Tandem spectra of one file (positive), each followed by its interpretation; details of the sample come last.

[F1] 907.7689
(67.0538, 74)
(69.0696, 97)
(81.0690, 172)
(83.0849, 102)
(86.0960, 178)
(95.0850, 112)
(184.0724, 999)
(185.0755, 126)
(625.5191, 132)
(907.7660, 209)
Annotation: Small ions: 95.0850 C7H11+, 86.0960 C5H12N+, 83.0849 C6H11+, 81.0690 C6H9+, 69.0696 C5H9+, 67.0538 C5H7+. Retention 17.0 min.

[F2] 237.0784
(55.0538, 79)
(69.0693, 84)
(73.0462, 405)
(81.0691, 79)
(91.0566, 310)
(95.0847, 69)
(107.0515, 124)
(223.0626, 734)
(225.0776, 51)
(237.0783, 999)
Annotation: Likely siloxane background ion. (p = 0.95). Retention 16.9 min.

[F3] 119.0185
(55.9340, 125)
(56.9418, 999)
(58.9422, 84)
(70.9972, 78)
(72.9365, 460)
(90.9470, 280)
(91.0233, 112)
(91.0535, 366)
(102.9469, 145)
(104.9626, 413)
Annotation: Likely inorganic or metal-containing ion. This scan alone may not settle the call. (p = 0.78). Retention 16.9 min.

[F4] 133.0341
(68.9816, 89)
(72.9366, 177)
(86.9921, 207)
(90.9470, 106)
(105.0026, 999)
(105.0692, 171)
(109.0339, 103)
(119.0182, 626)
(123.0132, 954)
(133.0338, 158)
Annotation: Likely magnesium adduct ion: MgC3H9O4+. (p = 0.97). Retention 17.0 min.

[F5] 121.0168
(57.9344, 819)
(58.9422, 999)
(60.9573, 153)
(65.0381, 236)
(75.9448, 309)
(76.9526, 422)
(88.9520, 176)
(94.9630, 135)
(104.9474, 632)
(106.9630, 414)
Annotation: Likely inorganic or metal-containing ion. (p = 0.80). Retention 17.0 min.

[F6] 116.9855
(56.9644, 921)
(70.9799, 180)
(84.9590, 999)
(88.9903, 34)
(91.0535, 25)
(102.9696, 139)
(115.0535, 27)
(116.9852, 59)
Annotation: Likely inorganic or metal-containing ion. (p = 0.80). Retention 16.9 min.

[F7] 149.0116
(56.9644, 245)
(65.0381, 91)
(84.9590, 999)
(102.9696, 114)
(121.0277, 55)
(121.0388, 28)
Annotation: Likely calcium adduct ion: CaC3H9O4+. This scan alone may not settle the call. (p = 0.94). Retention 16.9 min.

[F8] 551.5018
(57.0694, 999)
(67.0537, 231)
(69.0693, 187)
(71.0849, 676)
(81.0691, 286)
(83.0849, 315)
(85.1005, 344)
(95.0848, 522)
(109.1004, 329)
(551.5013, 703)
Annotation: Small ions: 109.1004 C8H13+, 95.0848 C7H11+, 85.1005 C6H13+, 83.0849 C6H11+, 81.0691 C6H9+, 71.0849 C5H11+, 69.0693 C5H9+, 67.0537 C5H7+, 57.0694 C4H9+. Retention 16.9 min.

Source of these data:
Organism: Homo sapiens
Mass spectrometer: Orbitrap Fusion Lumos
Preparation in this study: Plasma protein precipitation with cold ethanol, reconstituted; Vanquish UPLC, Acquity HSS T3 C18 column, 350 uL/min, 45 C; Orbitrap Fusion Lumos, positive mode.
Run details: material: plasma (NIST RM 8231 suite); method: C18 HSS T3, positive mode; extract: cold ethanol protein precipitation; group: suite 2 material C
Title: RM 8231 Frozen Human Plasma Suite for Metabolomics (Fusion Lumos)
